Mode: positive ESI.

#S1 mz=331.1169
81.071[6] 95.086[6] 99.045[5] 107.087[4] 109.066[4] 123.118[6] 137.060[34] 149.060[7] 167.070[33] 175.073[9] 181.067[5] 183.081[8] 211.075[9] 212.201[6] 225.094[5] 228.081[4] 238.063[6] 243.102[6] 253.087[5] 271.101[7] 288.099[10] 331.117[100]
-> Likely formula C18H18O6 ([M+H]+, ion C18H19O6+). It comes off at 3.9 min.
Assigned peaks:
m/z 95.086 C7H11+
m/z 99.045 C5H7O2+
m/z 137.060 C8H9O2+
m/z 149.060 C9H9O2+
m/z 167.070 C9H11O3+
m/z 183.081 C13H11O+
m/z 211.075 C14H11O2+
m/z 238.063 C15H10O3+•
m/z 243.102 C15H15O3+
m/z 253.087 C16H13O3+
m/z 288.099 C16H16O5+•
m/z 331.117 C18H19O6+ (precursor)

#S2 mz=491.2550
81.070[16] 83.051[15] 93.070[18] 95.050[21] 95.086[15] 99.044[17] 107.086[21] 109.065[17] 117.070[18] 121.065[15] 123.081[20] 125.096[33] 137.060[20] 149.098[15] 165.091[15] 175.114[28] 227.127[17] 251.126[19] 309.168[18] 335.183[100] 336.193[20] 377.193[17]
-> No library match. Formula: undetermined. Small ions: 125.096 C8H13O+, 123.081 C8H11O+, 121.065 C8H9O+, 117.070 C9H9+, 109.065 C7H9O+, 107.086 C8H11+, 99.044 C5H7O2+, 95.086 C7H11+, 95.050 C6H7O+, 93.070 C7H9+, 81.070 C6H9+. It comes off at 3.9 min.

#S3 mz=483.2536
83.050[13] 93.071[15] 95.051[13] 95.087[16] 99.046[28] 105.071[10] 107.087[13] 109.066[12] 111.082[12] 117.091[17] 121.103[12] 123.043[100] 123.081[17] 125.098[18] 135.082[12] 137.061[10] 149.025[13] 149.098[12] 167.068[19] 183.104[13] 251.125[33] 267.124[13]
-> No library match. Formula: undetermined. Small ions: 123.081 C8H11O+, 117.091 C6H13O2+. It comes off at 3.9 min.

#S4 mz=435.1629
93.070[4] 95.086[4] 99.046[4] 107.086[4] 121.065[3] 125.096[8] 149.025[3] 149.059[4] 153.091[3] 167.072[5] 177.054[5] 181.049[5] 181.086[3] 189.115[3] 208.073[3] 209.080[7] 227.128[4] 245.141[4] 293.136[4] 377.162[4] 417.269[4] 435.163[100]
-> Best ion formula, uncertain: C22H27O9+. This ion alone may not settle the call. It comes off at 3.9 min.

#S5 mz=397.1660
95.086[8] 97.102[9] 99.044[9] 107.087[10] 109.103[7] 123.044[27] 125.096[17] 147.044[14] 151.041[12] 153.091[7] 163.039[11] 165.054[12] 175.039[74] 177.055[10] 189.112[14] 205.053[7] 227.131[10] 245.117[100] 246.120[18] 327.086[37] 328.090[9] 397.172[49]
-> Best ion formula, uncertain: C23H25O6+. It comes off at 3.9 min.
Assigned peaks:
m/z 95.086 C7H11+
m/z 97.102 C7H13+
m/z 99.044 C5H7O2+
m/z 123.044 C7H7O2+
m/z 125.096 C8H13O+
m/z 147.044 C9H7O2+
m/z 153.091 C9H13O2+
m/z 163.039 C9H7O3+
m/z 165.054 C9H9O3+
m/z 175.039 C10H7O3+
m/z 177.055 C10H9O3+
m/z 189.112 C9H17O4+
m/z 245.117 C15H17O3+
m/z 327.086 C18H15O6+

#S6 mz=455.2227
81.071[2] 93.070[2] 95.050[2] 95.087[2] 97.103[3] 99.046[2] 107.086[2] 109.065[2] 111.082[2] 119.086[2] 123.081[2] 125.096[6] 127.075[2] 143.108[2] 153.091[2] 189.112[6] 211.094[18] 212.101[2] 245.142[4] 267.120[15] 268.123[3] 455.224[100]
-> Best ion formula, uncertain: C21H36NaO9+. It comes off at 4.0 min.
Assigned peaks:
m/z 81.071 C6H9+
m/z 93.070 C7H9+
m/z 95.050 C6H7O+
m/z 107.086 C8H11+
m/z 109.065 C7H9O+
m/z 119.086 C9H11+
m/z 123.081 C8H11O+
m/z 125.096 C8H13O+
m/z 127.075 C7H11O2+
m/z 153.091 C9H13O2+
m/z 189.112 C9H17O4+
m/z 211.094 C9H16NaO4+
m/z 267.120 C12H20NaO5+
m/z 455.224 C21H36NaO9+ (precursor)

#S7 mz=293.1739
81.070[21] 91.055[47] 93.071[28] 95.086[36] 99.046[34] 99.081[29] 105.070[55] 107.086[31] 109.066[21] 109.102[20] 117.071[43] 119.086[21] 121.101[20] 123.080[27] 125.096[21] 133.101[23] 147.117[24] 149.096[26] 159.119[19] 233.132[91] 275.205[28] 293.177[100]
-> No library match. Formula: undetermined. Losses from the precursor: C6H10O4 to 147.117. Small ions: 149.096 C10H13O+, 147.117 C11H15+, 133.101 C10H13+, 125.096 C8H13O+, 123.080 C8H11O+, 121.101 C9H13+, 119.086 C9H11+, 109.102 C8H13+, 107.086 C8H11+, 105.070 C8H9+, 99.081 C6H11O+, 95.086 C7H11+, 91.055 C7H7+, 81.070 C6H9+. Possible markers: 91.055 (benzyl or tropylium). It comes off at 4.0 min.

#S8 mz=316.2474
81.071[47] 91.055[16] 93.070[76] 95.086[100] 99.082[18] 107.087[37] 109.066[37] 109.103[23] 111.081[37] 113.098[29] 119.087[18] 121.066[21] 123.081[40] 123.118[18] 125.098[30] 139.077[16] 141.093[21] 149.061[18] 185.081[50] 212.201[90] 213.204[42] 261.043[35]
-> The ion is C17H34NO4+. A better scan would help confirm this. It comes off at 4.0 min.

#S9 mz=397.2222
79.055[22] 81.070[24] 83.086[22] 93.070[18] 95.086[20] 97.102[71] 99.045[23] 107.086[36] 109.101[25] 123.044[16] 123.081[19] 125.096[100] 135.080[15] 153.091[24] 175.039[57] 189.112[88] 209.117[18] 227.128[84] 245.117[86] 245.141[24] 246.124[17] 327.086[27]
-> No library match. Candidate ion formulas, none certain: C21H33O7+ (77% of fragment height). If right, neutral C21H32O7, [M+H]+. Under C21H33O7+: fragment formulas: 227.128 C12H19O4+, 209.117 C12H17O3+, 189.112 C9H17O4+, 175.039 C10H7O3+, 153.091 C9H13O2+, 135.080 C9H11O+, 125.096 C8H13O+, 123.081 C8H11O+, 123.044 C7H7O2+, 109.101 C8H13+, 107.086 C8H11+, 99.045 C5H7O2+, 97.102 C7H13+, 95.086 C7H11+, 93.070 C7H9+, 83.086 C6H11+, 81.070 C6H9+, 79.055 C6H7+. It comes off at 4.0 min.

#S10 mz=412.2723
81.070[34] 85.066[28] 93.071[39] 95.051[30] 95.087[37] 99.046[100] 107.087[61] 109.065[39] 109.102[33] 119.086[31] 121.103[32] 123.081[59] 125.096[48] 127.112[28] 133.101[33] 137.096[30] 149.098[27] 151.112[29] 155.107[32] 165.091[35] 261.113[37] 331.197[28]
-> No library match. Formula: undetermined. Small ions: 165.091 C10H13O2+, 155.107 C9H15O2+, 151.112 C10H15O+, 137.096 C9H13O+, 133.101 C10H13+, 127.112 C8H15O+, 125.096 C8H13O+, 123.081 C8H11O+, 119.086 C9H11+, 109.102 C8H13+, 109.065 C7H9O+, 81.070 C6H9+. It comes off at 4.0 min.

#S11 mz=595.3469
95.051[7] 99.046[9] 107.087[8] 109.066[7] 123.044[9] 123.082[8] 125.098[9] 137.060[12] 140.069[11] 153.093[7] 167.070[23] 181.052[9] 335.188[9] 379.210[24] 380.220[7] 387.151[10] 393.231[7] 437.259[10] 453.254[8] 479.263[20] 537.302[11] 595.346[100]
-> Best ion formula, uncertain: C30H52NaO10+. A better scan would help confirm this. It comes off at 4.0 min.

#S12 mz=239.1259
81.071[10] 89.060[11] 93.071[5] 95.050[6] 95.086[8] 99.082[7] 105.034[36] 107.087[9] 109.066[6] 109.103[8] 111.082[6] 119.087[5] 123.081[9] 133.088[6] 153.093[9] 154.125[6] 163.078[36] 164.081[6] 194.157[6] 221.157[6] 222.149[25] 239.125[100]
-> The ion is C11H20NaO4+. This ion alone may not settle the call. It comes off at 4.0 min.

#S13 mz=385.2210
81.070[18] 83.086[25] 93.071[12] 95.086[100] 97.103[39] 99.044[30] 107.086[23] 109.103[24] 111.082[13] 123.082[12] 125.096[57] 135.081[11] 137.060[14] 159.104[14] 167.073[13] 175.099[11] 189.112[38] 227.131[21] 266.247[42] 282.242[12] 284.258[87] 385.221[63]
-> Best ion formula, uncertain: C20H33O7+. This ion alone may not settle the call. It comes off at 4.0 min.
Assigned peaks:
m/z 81.070 C6H9+
m/z 83.086 C6H11+
m/z 95.086 C7H11+
m/z 99.044 C5H7O2+
m/z 107.086 C8H11+
m/z 125.096 C8H13O+
m/z 135.081 C9H11O+
m/z 137.060 C8H9O2+
m/z 189.112 C9H17O4+
m/z 385.221 C20H33O7+ (precursor)

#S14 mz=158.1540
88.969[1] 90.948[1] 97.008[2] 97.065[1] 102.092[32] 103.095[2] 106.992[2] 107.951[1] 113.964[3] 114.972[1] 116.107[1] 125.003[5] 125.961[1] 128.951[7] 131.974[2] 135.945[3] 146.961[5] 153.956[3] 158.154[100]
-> Best ion formula, uncertain: C9H20NO+. It comes off at 4.0 min.
Assigned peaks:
m/z 102.092 C5H12NO+
m/z 158.154 C9H20NO+ (precursor)

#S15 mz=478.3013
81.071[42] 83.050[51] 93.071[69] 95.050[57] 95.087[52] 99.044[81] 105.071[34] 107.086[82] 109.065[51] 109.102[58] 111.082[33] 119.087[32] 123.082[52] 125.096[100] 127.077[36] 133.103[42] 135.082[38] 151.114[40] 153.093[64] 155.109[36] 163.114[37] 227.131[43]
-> The ion is C23H44NO9+. A better scan would help confirm this. It comes off at 4.1 min.

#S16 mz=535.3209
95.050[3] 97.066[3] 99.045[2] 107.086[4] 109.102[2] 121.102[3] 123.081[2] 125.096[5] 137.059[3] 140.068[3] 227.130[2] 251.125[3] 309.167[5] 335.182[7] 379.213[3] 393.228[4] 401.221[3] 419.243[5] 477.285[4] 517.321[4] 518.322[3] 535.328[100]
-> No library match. Formula: undetermined. Small ions: 125.096 C8H13O+, 107.086 C8H11+. It comes off at 4.1 min.

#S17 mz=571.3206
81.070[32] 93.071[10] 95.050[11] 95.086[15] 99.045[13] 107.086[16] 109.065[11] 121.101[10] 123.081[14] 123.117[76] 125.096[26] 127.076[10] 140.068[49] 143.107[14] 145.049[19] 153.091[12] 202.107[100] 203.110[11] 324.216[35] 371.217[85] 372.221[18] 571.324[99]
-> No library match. Formula: undetermined. Small ions: 153.091 C9H13O2+, 143.107 C8H15O2+, 127.076 C7H11O2+, 125.096 C8H13O+, 123.117 C9H15+, 123.081 C8H11O+, 121.101 C9H13+, 109.065 C7H9O+, 107.086 C8H11+, 99.045 C5H7O2+, 95.086 C7H11+, 95.050 C6H7O+, 81.070 C6H9+. It comes off at 4.1 min.

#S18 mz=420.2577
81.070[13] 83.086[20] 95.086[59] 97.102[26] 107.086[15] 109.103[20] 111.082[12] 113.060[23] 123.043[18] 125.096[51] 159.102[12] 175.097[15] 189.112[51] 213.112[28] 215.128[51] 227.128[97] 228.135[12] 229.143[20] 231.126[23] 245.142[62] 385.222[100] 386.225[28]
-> Best ion formula, uncertain: C20H38NO8+. It comes off at 4.1 min.
Assigned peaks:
m/z 81.070 C6H9+
m/z 83.086 C6H11+
m/z 95.086 C7H11+
m/z 97.102 C7H13+
m/z 107.086 C8H11+
m/z 113.060 C6H9O2+
m/z 123.043 C7H7O2+
m/z 125.096 C8H13O+
m/z 159.102 C8H15O3+
m/z 175.097 C8H15O4+
m/z 189.112 C9H17O4+
m/z 213.112 C11H17O4+
m/z 215.128 C11H19O4+
m/z 227.128 C12H19O4+
m/z 229.143 C12H21O4+
m/z 231.126 C14H17NO2+•
m/z 385.222 C20H33O7+

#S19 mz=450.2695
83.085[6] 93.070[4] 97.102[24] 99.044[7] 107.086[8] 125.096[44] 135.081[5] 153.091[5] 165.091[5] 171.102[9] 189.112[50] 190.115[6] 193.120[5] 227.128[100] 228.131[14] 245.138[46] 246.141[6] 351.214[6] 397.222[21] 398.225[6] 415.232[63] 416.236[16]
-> Best ion formula, uncertain: C21H40NO9+. It comes off at 4.1 min.
Assigned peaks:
m/z 83.085 C6H11+
m/z 93.070 C7H9+
m/z 97.102 C7H13+
m/z 99.044 C5H7O2+
m/z 107.086 C8H11+
m/z 125.096 C8H13O+
m/z 135.081 C9H11O+
m/z 153.091 C9H13O2+
m/z 165.091 C10H13O2+
m/z 171.102 C9H15O3+
m/z 189.112 C9H17O4+
m/z 227.128 C12H19O4+
m/z 245.138 C12H21O5+
m/z 397.222 C21H33O7+
m/z 415.232 C21H35O8+

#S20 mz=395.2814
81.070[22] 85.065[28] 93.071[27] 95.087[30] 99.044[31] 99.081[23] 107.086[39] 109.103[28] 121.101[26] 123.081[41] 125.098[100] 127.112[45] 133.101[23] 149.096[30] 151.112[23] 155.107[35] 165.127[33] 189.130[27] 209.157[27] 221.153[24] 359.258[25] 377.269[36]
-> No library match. Formula: undetermined. Small ions: 165.127 C11H17O+, 155.107 C9H15O2+, 151.112 C10H15O+, 149.096 C10H13O+, 133.101 C10H13+, 127.112 C8H15O+, 123.081 C8H11O+, 121.101 C9H13+, 107.086 C8H11+, 99.081 C6H11O+, 99.044 C5H7O2+, 85.065 C5H9O+, 81.070 C6H9+. It comes off at 4.1 min.

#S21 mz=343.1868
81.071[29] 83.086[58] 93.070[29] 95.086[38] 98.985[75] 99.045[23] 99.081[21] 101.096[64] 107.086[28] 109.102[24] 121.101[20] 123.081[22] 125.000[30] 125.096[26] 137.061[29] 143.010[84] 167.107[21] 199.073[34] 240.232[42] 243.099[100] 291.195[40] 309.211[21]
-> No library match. Formula: undetermined. Small ions: 125.096 C8H13O+, 123.081 C8H11O+, 121.101 C9H13+, 109.102 C8H13+, 107.086 C8H11+, 101.096 C6H13O+, 99.081 C6H11O+, 99.045 C5H7O2+, 95.086 C7H11+, 93.070 C7H9+, 83.086 C6H11+, 81.071 C6H9+. It comes off at 4.1 min.

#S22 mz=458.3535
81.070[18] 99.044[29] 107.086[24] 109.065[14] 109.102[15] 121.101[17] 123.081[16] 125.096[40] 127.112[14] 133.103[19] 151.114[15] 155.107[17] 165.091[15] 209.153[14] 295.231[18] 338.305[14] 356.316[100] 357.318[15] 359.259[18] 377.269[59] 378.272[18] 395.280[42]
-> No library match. Formula: undetermined. Small ions: 155.107 C9H15O2+, 127.112 C8H15O+, 125.096 C8H13O+, 123.081 C8H11O+, 121.101 C9H13+, 109.102 C8H13+, 109.065 C7H9O+, 107.086 C8H11+, 99.044 C5H7O2+, 81.070 C6H9+. It comes off at 4.1 min.

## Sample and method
Listed for the study as a whole: Homo sapiens, environmental samples
Instrument: Orbitrap (Q-Exactive)
Preparation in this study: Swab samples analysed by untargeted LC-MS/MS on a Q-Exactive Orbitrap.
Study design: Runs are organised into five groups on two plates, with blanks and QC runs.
Material: swab
